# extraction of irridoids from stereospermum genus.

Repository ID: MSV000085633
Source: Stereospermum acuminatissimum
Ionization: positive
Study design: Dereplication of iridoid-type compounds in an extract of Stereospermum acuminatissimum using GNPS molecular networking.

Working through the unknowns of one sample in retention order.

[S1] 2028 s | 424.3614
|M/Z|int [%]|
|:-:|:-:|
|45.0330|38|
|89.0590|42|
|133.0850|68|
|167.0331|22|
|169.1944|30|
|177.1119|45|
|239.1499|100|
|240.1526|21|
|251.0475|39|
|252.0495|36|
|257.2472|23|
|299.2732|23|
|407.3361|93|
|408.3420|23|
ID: [M+NH4]+ of C22H46O6; a weak lead is Laureth-5, CCCCCCCCCCCCOCCOCCOCCOCCOCCO or something close to it.
Assigned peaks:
- 407.3361: C22H47O6+ (loss of NH3)
- 239.1499: C10H23O6+
- 169.1944: C12H25+
- 45.0330: C2H5O+
Possible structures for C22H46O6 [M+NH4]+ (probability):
- Laureth-5, CCCCCCCCCCCCOCCOCCOCCOCCOCCO: 63%
- CCCCCCCCOCCOCCOCCOCCOCCOCCCC: 3%
- not listed: 34%

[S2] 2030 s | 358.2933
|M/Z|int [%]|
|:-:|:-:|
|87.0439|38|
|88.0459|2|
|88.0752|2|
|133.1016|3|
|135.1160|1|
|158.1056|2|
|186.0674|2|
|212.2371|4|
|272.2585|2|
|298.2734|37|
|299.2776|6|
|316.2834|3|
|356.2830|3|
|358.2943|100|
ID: Ion formula probably C20H40NO4+.
Assigned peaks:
- 358.2943: C20H40NO4+ (precursor)
- 298.2734: C18H36NO2+ (loss of C2H4O2)
- 272.2585: C16H34NO2+ (loss of C4H6O2)
- 212.2371: C14H30N+
- 133.1016: C10H13+
- 88.0752: C4H10NO+
- 87.0439: C4H7O2+

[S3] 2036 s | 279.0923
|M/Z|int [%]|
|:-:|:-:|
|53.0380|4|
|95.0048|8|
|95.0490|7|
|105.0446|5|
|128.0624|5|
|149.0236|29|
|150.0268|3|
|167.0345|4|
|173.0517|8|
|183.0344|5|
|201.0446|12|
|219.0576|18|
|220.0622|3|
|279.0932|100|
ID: The ion is C18H16OP+.

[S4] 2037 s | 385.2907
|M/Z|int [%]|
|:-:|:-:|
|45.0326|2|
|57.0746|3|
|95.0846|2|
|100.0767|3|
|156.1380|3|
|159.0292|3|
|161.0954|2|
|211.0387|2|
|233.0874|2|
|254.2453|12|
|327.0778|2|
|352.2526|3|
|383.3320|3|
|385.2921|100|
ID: Ion formula probably C20H42NaO5+. This ion alone may not settle the call.

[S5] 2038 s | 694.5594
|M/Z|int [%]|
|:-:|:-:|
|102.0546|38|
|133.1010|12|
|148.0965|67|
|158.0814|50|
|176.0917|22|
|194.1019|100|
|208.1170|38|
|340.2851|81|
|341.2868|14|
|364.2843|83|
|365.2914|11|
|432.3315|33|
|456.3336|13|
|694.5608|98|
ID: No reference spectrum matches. Ranked ion formulas (unconfirmed): C41H76NO7+ 0.88. The first would be C41H75NO7 as [M+H]+. Assuming C41H76NO7+: fragments: 456.3336 C25H46NO6+, 432.3315 C23H46NO6+, 364.2843 C22H38NO3+, 340.2851 C20H38NO3+, 208.1170 C8H18NO5+, 194.1019 C7H16NO5+, 176.0917 C7H14NO4+, 158.0814 C7H12NO3+, 148.0965 C6H14NO3+, 133.1010 C10H13+, 102.0546 C4H8NO2+.

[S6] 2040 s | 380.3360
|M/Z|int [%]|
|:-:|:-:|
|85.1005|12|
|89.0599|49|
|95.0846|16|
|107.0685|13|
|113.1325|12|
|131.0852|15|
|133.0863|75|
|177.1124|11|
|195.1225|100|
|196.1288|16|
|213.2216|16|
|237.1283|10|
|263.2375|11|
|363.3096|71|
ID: [M+NH4]+ of C20H42O5; probably 3,6,9,12-Tetraoxatetracosan-1-ol, CCCCCCCCCCCCOCCOCCOCCOCCO or a near isomer.
Assigned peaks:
- 363.3096: C20H43O5+ (loss of NH3)
- 263.2375: C18H31O+
- 195.1225: C8H19O5+
- 131.0852: C10H11+
- 113.1325: C8H17+
- 95.0846: C7H11+
- 85.1005: C6H13+
Possible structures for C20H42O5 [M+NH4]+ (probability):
- 3,6,9,12-Tetraoxatetracosan-1-ol, CCCCCCCCCCCCOCCOCCOCCOCCO: 83%
- not listed: 17%

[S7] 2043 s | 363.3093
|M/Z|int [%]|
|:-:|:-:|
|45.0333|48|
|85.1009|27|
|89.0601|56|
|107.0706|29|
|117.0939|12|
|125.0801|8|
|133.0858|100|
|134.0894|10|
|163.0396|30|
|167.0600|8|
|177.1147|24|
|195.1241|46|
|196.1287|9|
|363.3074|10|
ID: [M+H]+ of C20H42O5; probably 3,6,9,12-Tetraoxatetracosan-1-ol, CCCCCCCCCCCCOCCOCCOCCOCCO or a near isomer.
Assigned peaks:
- 363.3074: C20H43O5+ (precursor)
- 107.0706: C4H11O3+
- 85.1009: C6H13+
- 45.0333: C2H5O+
Possible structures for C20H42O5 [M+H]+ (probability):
- 3,6,9,12-Tetraoxatetracosan-1-ol, CCCCCCCCCCCCOCCOCCOCCOCCO: 40%
- 2-[2-[2-[2-(4-methylundecoxy)ethoxy]ethoxy]ethoxy]ethanol, CCCCCCCC(C)CCCOCCOCCOCCOCCO: 3%
- not listed: 57%

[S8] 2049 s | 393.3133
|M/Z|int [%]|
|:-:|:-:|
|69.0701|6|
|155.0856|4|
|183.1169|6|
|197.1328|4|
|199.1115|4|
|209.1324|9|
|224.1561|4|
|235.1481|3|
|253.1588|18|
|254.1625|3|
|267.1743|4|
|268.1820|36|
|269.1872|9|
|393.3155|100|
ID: C28H41O+; most likely C28H40O as [M+H]+. No structure assigned.
Assigned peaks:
- 393.3155: C28H41O+ (precursor)
- 268.1820: C19H24O+•
- 267.1743: C19H23O+
- 253.1588: C18H21O+
- 235.1481: C18H19+
- 224.1561: C17H20+•
- 209.1324: C16H17+
- 199.1115: C14H15O+
- 197.1328: C15H17+
- 183.1169: C14H15+
- 155.0856: C12H11+
- 69.0701: C5H9+
Possible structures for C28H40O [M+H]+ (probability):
- Ergosta-4,6,8(14),22-tetraen-3-one, CC(C)C(C)C=CC(C)C1CCC2=C3C=CC4=CC(=O)CCC4(C)C3CCC21C: 24%
- not listed: 76%
